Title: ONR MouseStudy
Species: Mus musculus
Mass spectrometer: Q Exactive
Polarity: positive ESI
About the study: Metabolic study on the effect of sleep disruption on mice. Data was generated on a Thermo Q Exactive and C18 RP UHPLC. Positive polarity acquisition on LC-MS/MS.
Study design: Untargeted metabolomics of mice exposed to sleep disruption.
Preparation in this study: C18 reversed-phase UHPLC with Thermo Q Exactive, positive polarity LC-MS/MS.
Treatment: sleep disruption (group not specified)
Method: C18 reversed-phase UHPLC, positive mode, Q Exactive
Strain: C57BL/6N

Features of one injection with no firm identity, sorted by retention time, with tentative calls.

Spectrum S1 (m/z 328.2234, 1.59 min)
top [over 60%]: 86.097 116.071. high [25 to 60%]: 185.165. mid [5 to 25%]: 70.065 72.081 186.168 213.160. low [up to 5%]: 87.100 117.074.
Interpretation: [M+H]+ of C16H29N3O4; a weak lead is Leu-Val-Pro, CC(C)CC(N)C(=O)NC(C(=O)N1CCCC1C(=O)O)C(C)C or something close to it.
Annotated peaks: 70.065 C4H8N+ | 72.081 C4H10N+ | 86.097 C5H12N+ | 116.071 C5H10NO2+ | 185.165 C10H21N2O+ | 213.160 C11H21N2O2+
Possible structures for C16H29N3O4 [M+H]+ (probability): Ile-Val-Pro, CCC(C)C(N)C(=O)NC(C(=O)N1CCCC1C(=O)O)C(C)C: 10% | Val-Ile-Pro, CCC(C)C(NC(=O)C(N)C(C)C)C(=O)N1CCCC1C(=O)O: 8% | Leu-Val-Pro, CC(C)CC(N)C(=O)NC(C(=O)N1CCCC1C(=O)O)C(C)C: 6% | Val-Leu-Pro, CC(C)CC(NC(=O)C(N)C(C)C)C(=O)N1CCCC1C(=O)O: 4% | something else: 72%

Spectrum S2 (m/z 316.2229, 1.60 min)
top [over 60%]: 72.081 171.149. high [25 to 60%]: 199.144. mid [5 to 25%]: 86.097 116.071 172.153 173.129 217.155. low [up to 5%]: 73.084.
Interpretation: [M+H]+ of C15H29N3O4; probably CC(C)C(N)C(=O)NC(C(=O)NC(C(=O)O)C(C)C)C(C)C or a near isomer. Class: Polypeptides.
Annotated peaks: 72.081 C4H10N+ | 86.097 C5H12N+ | 116.071 C5H10NO2+ | 171.149 C9H19N2O+ | 173.129 C8H17N2O2+ | 199.144 C10H19N2O2+ | 217.155 C10H21N2O3+ loss of C5H9NO
Possible structures for C15H29N3O4 [M+H]+ (probability): CC(C)C(N)C(=O)NC(C(=O)NC(C(=O)O)C(C)C)C(C)C: 71% | something else: 29%

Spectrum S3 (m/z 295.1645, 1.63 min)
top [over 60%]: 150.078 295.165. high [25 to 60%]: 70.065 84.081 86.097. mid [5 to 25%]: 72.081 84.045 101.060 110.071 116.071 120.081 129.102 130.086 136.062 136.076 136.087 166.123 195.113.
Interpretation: Tentative composition C15H23N2O4+.
Annotated peaks: 70.065 C4H8N+ | 72.081 C4H10N+ | 84.045 C4H6NO+ | 84.081 C5H10N+ | 86.097 C5H12N+ | 101.060 C5H9O2+ | 116.071 C5H10NO2+ | 120.081 C8H10N+ | 129.102 C6H13N2O+ | 130.086 C6H12NO2+ | 136.076 C8H10NO+ | 166.123 C10H16NO+ | 195.113 C10H15N2O2+ | 295.165 C15H23N2O4+ precursor

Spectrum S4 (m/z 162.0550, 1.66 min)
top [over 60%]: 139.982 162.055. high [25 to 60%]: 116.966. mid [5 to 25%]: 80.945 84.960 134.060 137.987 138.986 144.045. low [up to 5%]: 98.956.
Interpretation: Reads as magnesium adduct ion (MgC3H12N3OS+).

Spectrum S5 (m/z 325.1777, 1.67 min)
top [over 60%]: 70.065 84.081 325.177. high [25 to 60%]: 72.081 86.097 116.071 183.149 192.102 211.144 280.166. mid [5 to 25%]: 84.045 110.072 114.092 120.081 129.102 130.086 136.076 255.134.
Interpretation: By mass alone: 136.076 C8H10NO+, 130.086 C6H12NO2+, 129.102 C6H13N2O+, 120.081 C8H10N+, 116.071 C5H10NO2+, 114.092 C6H12NO+, 86.097 C5H12N+, 84.081 C5H10N+, 84.045 C4H6NO+, 72.081 C4H10N+, 70.065 C4H8N+. Possible markers: 136.076 (tyrosine immonium), 120.081 (phenylalanine immonium), 86.097 (leucine or isoleucine immonium). Formula: undetermined. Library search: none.

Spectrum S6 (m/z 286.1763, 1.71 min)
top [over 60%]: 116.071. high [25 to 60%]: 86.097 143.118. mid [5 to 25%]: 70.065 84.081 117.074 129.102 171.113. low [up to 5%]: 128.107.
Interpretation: [M+H]+ of C13H23N3O4; a weak lead is Ala-Val-Pro, CC(N)C(=O)NC(C(=O)N1CCCC1C(=O)O)C(C)C or something close to it.
Annotated peaks: 70.065 C4H8N+ | 84.081 C5H10N+ | 86.097 C5H12N+ | 116.071 C5H10NO2+ | 128.107 C7H14NO+ | 129.102 C6H13N2O+ | 143.118 C7H15N2O+ | 171.113 C8H15N2O2+
Possible structures for C13H23N3O4 [M+H]+ (probability): Ala-Val-Pro, CC(N)C(=O)NC(C(=O)N1CCCC1C(=O)O)C(C)C: 50% | Val-Ala-Pro, CC(NC(=O)C(N)C(C)C)C(=O)N1CCCC1C(=O)O: 4% | CC(C)CC(N)C(=O)NCC(=O)N1CCCC1C(=O)O: 4% | something else: 42%

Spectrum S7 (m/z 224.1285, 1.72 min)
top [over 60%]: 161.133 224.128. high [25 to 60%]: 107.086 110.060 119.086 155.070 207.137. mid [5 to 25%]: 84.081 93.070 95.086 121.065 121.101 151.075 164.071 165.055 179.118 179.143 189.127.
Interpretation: Tentative composition C12H18NO3+.
Annotated peaks: 84.081 C5H10N+ | 93.070 C7H9+ | 95.086 C7H11+ | 107.086 C8H11+ | 110.060 C6H8NO+ | 119.086 C9H11+ | 121.065 C8H9O+ | 151.075 C9H11O2+ loss of C3H7NO | 155.070 C8H11O3+ loss of C4H7N | 164.071 C9H10NO2+ loss of C3H8O | 165.055 C9H9O3+ loss of C3H9N | 224.128 C12H18NO3+ precursor

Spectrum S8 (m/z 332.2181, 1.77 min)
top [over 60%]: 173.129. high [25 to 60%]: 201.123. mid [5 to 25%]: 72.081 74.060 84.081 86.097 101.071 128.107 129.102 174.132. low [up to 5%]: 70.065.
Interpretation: Likely formula C15H29N3O5 ([M+H]+, ion C15H30N3O5+).
Annotated peaks: 70.065 C4H8N+ | 72.081 C4H10N+ | 74.060 C3H8NO+ | 84.081 C5H10N+ | 86.097 C5H12N+ | 101.071 C4H9N2O+ | 128.107 C7H14NO+ | 129.102 C6H13N2O+ | 173.129 C8H17N2O2+ | 201.123 C9H17N2O3+
Possible structures for C15H29N3O5 [M+H]+ (probability): Thr-Val-Leu, CC(C)CC(NC(=O)C(NC(=O)C(N)C(C)O)C(C)C)C(=O)O: 20% | Thr-Val-Ile, CCC(C)C(NC(=O)C(NC(=O)C(N)C(C)O)C(C)C)C(=O)O: 14% | something else: 66%

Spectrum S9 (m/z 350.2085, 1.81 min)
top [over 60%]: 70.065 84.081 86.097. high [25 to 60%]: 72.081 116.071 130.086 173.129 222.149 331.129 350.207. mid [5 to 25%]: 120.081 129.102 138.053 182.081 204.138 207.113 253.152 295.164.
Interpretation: By mass alone: 173.129 C8H17N2O2+, 130.086 C6H12NO2+, 129.102 C6H13N2O+, 120.081 C8H10N+, 116.071 C5H10NO2+, 86.097 C5H12N+, 84.081 C5H10N+, 72.081 C4H10N+, 70.065 C4H8N+. Possible markers: 120.081 (phenylalanine immonium), 86.097 (leucine or isoleucine immonium), 84.081 (lysine or pipecolate immonium). Formula candidates: C16H33NO5P+ (74% of fragment height). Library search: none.

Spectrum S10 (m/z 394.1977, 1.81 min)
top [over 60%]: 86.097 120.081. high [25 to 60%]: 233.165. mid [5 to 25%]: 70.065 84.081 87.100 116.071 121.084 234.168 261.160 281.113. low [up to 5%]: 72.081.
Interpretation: [M+H]+ of C19H27N3O6; a weak lead is Ile-Phe-Asp, CCC(C)C(N)C(=O)NC(Cc1ccccc1)C(=O)NC(CC(=O)O)C(=O)O or something close to it.
Annotated peaks: 70.065 C4H8N+ | 72.081 C4H10N+ | 84.081 C5H10N+ | 86.097 C5H12N+ | 116.071 C5H10NO2+ | 120.081 C8H10N+ | 233.165 C14H21N2O+ | 261.160 C15H21N2O2+ | 281.113 C13H17N2O5+
Possible structures for C19H27N3O6 [M+H]+ (probability): Ile-Phe-Asp, CCC(C)C(N)C(=O)NC(Cc1ccccc1)C(=O)NC(CC(=O)O)C(=O)O: 52% | Leu-Phe-Asp, CC(C)CC(N)C(=O)NC(Cc1ccccc1)C(=O)NC(CC(=O)O)C(=O)O: 9% | something else: 39%

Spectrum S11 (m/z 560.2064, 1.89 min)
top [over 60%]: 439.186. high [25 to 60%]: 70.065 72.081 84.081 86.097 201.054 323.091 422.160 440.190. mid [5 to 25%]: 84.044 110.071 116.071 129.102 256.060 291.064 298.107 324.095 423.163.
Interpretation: By mass alone: 116.071 C5H10NO2+, 110.071 C5H8N3+, 86.097 C5H12N+, 84.081 C5H10N+, 84.044 C4H6NO+, 72.081 C4H10N+, 70.065 C4H8N+. Possible markers: 86.097 (leucine or isoleucine immonium), 84.081 (lysine or pipecolate immonium), 70.065 (proline immonium). Formula: undetermined. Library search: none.

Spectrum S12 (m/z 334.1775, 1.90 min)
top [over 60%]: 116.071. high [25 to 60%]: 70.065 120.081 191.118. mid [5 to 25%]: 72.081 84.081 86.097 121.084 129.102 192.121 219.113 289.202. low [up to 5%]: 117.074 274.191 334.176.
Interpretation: [M+H]+ of C17H23N3O4; probably Ala-Phe-Pro, CC(N)C(=O)NC(Cc1ccccc1)C(=O)N1CCCC1C(=O)O or a near isomer.
Annotated peaks: 70.065 C4H8N+ | 72.081 C4H10N+ | 84.081 C5H10N+ | 86.097 C5H12N+ | 116.071 C5H10NO2+ | 120.081 C8H10N+ | 129.102 C6H13N2O+ | 191.118 C11H15N2O+ | 219.113 C12H15N2O2+ | 334.176 C17H24N3O4+ precursor
Possible structures for C17H23N3O4 [M+H]+ (probability): Ala-Phe-Pro, CC(N)C(=O)NC(Cc1ccccc1)C(=O)N1CCCC1C(=O)O: 72% | Phe-Ala-Pro, CC(NC(=O)C(N)Cc1ccccc1)C(=O)N1CCCC1C(=O)O: 3% | something else: 25%

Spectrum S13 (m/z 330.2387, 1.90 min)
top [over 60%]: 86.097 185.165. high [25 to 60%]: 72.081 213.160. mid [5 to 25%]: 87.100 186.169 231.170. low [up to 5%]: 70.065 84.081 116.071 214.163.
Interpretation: Likely formula C16H31N3O4 ([M+H]+, ion C16H32N3O4+).
Annotated peaks: 70.065 C4H8N+ | 72.081 C4H10N+ | 84.081 C5H10N+ | 86.097 C5H12N+ | 116.071 C5H10NO2+ | 185.165 C10H21N2O+ | 213.160 C11H21N2O2+ | 231.170 C11H23N2O3+ loss of C5H9NO
Possible structures for C16H31N3O4 [M+H]+ (probability): Leu-Val-Val, CC(C)CC(N)C(=O)NC(C(=O)NC(C(=O)O)C(C)C)C(C)C: 11% | Ile-Val-Val, CCC(C)C(N)C(=O)NC(C(=O)NC(C(=O)O)C(C)C)C(C)C: 5% | Val-Ile-Val, CCC(C)C(NC(=O)C(N)C(C)C)C(=O)NC(C(=O)O)C(C)C: 5% | Val-Leu-Val, CC(C)CC(NC(=O)C(N)C(C)C)C(=O)NC(C(=O)O)C(C)C: 3% | something else: 76%

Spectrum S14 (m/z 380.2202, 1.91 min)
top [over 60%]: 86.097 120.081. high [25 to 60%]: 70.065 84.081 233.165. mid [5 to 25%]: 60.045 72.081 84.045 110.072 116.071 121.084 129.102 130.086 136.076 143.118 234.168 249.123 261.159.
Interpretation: [M+H]+ of C19H29N3O5; a weak lead is Leu-Phe-Thr, CC(C)CC(N)C(=O)NC(Cc1ccccc1)C(=O)NC(C(=O)O)C(C)O or something close to it.
Annotated peaks: 60.045 C2H6NO+ | 70.065 C4H8N+ | 72.081 C4H10N+ | 84.045 C4H6NO+ | 84.081 C5H10N+ | 86.097 C5H12N+ | 110.072 C5H8N3+ | 116.071 C5H10NO2+ | 120.081 C8H10N+ | 129.102 C6H13N2O+ | 130.086 C6H12NO2+ | 136.076 C8H10NO+ | 143.118 C7H15N2O+ | 233.165 C14H21N2O+ | 249.123 C13H17N2O3+ | 261.159 C15H21N2O2+
Possible structures for C19H29N3O5 [M+H]+ (probability): Ile-Phe-Thr, CCC(C)C(N)C(=O)NC(Cc1ccccc1)C(=O)NC(C(=O)O)C(C)O: 11% | Leu-Phe-Thr, CC(C)CC(N)C(=O)NC(Cc1ccccc1)C(=O)NC(C(=O)O)C(C)O: 10% | something else: 79%

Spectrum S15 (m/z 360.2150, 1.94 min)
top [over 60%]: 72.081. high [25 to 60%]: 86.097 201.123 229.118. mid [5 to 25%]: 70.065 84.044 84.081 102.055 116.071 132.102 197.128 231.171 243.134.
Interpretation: Likely formula C16H29N3O6 ([M+H]+, ion C16H30N3O6+).
Annotated peaks: 70.065 C4H8N+ | 72.081 C4H10N+ | 84.044 C4H6NO+ | 84.081 C5H10N+ | 86.097 C5H12N+ | 102.055 C4H8NO2+ | 116.071 C5H10NO2+ | 132.102 C6H14NO2+ | 197.128 C10H17N2O2+ | 201.123 C9H17N2O3+ | 229.118 C10H17N2O4+ | 231.171 C11H23N2O3+ | 243.134 C11H19N2O4+
Possible structures for C16H29N3O6 [M+H]+ (probability): Val-Glu-Ile, CCC(C)C(NC(=O)C(CCC(=O)O)NC(=O)C(N)C(C)C)C(=O)O: 7% | Glu-Val-Ile, CCC(C)C(NC(=O)C(NC(=O)C(N)CCC(=O)O)C(C)C)C(=O)O: 3% | something else: 90%

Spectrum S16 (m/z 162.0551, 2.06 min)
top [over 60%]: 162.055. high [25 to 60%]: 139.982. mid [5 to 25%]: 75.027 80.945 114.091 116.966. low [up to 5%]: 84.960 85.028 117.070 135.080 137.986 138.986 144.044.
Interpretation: Tentative composition C9H8NO2+. Possibly formed in the source.

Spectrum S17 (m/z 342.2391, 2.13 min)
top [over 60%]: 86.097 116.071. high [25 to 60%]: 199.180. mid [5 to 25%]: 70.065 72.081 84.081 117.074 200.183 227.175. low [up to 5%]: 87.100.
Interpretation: [M+H]+ of C17H31N3O4; a weak lead is Ile-Ile-Pro, CCC(C)C(N)C(=O)NC(C(=O)N1CCCC1C(=O)O)C(C)CC or something close to it.
Annotated peaks: 70.065 C4H8N+ | 72.081 C4H10N+ | 84.081 C5H10N+ | 86.097 C5H12N+ | 116.071 C5H10NO2+ | 199.180 C11H23N2O+ | 227.175 C12H23N2O2+
Possible structures for C17H31N3O4 [M+H]+ (probability): Ile-Ile-Pro, CCC(C)C(N)C(=O)NC(C(=O)N1CCCC1C(=O)O)C(C)CC: 25% | Ile-Leu-Pro, CCC(C)C(N)C(=O)NC(CC(C)C)C(=O)N1CCCC1C(=O)O: 8% | Leu-Ile-Pro, CCC(C)C(NC(=O)C(N)CC(C)C)C(=O)N1CCCC1C(=O)O: 5% | Leu-Leu-Pro, CC(C)CC(N)C(=O)NC(CC(C)C)C(=O)N1CCCC1C(=O)O: 5% | something else: 57%

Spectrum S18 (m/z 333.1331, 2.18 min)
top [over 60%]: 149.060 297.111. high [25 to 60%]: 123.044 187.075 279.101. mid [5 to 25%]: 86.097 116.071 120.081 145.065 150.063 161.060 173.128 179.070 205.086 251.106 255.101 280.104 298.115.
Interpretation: Precursor loses 2 H2O to 297.111, 3 H2O to 279.101, C6H10O4 to 187.075. By mass alone: 123.044 C7H7O2+, 120.081 C8H10N+, 116.071 C5H10NO2+, 86.097 C5H12N+. Formula: undetermined. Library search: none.

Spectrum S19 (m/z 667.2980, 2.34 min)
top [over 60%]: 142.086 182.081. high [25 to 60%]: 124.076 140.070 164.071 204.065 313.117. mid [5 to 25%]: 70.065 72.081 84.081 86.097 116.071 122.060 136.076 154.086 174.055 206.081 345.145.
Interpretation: Tentative composition C34H43N4O10+. This scan alone may not settle the call.
Annotated peaks: 70.065 C4H8N+ | 72.081 C4H10N+ | 84.081 C5H10N+ | 86.097 C5H12N+ | 116.071 C5H10NO2+ | 122.060 C7H8NO+ | 124.076 C7H10NO+ | 136.076 C8H10NO+ | 140.070 C7H10NO2+ | 142.086 C7H12NO2+ | 154.086 C8H12NO2+ | 164.071 C9H10NO2+ | 174.055 C10H8NO2+ | 182.081 C9H12NO3+ | 204.065 C11H10NO3+ | 206.081 C11H12NO3+ | 313.117 C17H17N2O4+ | 345.145 C18H21N2O5+

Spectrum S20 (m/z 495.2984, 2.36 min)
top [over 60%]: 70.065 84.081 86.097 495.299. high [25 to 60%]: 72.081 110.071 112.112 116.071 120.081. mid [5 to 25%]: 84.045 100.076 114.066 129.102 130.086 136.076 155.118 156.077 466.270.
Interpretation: Likely formula C28H38N4O4 ([M+H]+, ion C28H39N4O4+).
Annotated peaks: 70.065 C4H8N+ | 72.081 C4H10N+ | 84.045 C4H6NO+ | 84.081 C5H10N+ | 86.097 C5H12N+ | 100.076 C5H10NO+ | 110.071 C5H8N3+ | 112.112 C7H14N+ | 114.066 C4H8N3O+ | 116.071 C5H10NO2+ | 120.081 C8H10N+ | 129.102 C6H13N2O+ | 130.086 C6H12NO2+ | 136.076 C8H10NO+ | 155.118 C8H15N2O+ | 156.077 C6H10N3O2+ | 466.270 C27H36N3O4+ loss of CH3N | 495.299 C28H39N4O4+ precursor
Possible structures for C28H38N4O4 [M+H]+ (probability): O=C1CC2NCCCNCCCCN(CCCN1)C(=O)CCc1ccc(O)c(c1)Oc1ccc2cc1 (in silico): 17% | something else: 83%

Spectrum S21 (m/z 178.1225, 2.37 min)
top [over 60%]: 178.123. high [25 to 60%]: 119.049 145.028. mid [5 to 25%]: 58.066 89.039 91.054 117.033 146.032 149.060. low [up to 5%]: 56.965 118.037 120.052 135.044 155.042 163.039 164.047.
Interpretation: Likely formula C11H16NO ([M]+, ion C11H16NO+).

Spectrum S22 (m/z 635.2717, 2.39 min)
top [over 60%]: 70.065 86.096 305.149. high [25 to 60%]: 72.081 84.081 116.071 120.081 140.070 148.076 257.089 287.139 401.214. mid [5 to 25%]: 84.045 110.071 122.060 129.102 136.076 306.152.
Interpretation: Likely formula C33H38N4O9 ([M+H]+, ion C33H39N4O9+). This scan alone may not settle the call.
Annotated peaks: 70.065 C4H8N+ | 72.081 C4H10N+ | 84.045 C4H6NO+ | 84.081 C5H10N+ | 86.096 C5H12N+ | 110.071 C5H8N3+ | 116.071 C5H10NO2+ | 120.081 C8H10N+ | 122.060 C7H8NO+ | 129.102 C6H13N2O+ | 136.076 C8H10NO+ | 140.070 C7H10NO2+ | 148.076 C9H10NO+ | 257.089 C9H13N4O5+ | 287.139 C16H19N2O3+ | 305.149 C16H21N2O4+

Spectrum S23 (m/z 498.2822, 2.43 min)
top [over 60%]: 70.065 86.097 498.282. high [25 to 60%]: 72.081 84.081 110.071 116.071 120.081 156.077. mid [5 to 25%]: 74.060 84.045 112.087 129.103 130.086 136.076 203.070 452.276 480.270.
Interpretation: Precursor loses CH2O2 to 452.276. By mass alone: 156.077 C6H10N3O2+, 130.086 C6H12NO2+, 129.103 C6H13N2O+, 120.081 C8H10N+, 116.071 C5H10NO2+, 112.087 C5H10N3+, 110.071 C5H8N3+, 86.097 C5H12N+, 84.081 C5H10N+, 84.045 C4H6NO+, 74.060 C3H8NO+, 72.081 C4H10N+, 70.065 C4H8N+. Possible markers: 120.081 (phenylalanine immonium), 110.071 (histidine immonium), 86.097 (leucine or isoleucine immonium). Formula candidates: C24H40N3O8+ (100% of fragment height). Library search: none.

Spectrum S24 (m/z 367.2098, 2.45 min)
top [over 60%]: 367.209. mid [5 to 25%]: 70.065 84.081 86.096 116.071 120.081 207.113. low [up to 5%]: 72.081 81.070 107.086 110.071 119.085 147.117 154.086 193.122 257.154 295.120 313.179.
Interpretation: Precursor loses 3 H2O to 313.179. By mass alone: 147.117 C11H15+, 120.081 C8H10N+, 119.085 C9H11+, 116.071 C5H10NO2+, 107.086 C8H11+, 86.096 C5H12N+, 84.081 C5H10N+, 81.070 C6H9+, 72.081 C4H10N+, 70.065 C4H8N+. Possible markers: 120.081 (phenylalanine immonium), 86.096 (leucine or isoleucine immonium), 84.081 (lysine or pipecolate immonium). Formula: undetermined. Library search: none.

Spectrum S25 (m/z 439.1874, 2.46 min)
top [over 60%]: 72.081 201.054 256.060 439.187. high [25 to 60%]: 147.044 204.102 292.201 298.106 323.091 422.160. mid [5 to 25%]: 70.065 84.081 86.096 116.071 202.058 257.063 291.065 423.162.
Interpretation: Likely formula C24H26N2O6 ([M+H]+, ion C24H27N2O6+).
Annotated peaks: 70.065 C4H8N+ | 72.081 C4H10N+ | 84.081 C5H10N+ | 86.096 C5H12N+ | 116.071 C5H10NO2+ | 147.044 C9H7O2+ | 201.054 C12H9O3+ | 204.102 C12H14NO2+ | 256.060 C14H10NO4+ | 291.065 C18H11O4+ | 298.106 C17H16NO4+ | 323.091 C19H15O5+ | 422.160 C24H24NO6+ loss of NH3 | 439.187 C24H27N2O6+ precursor
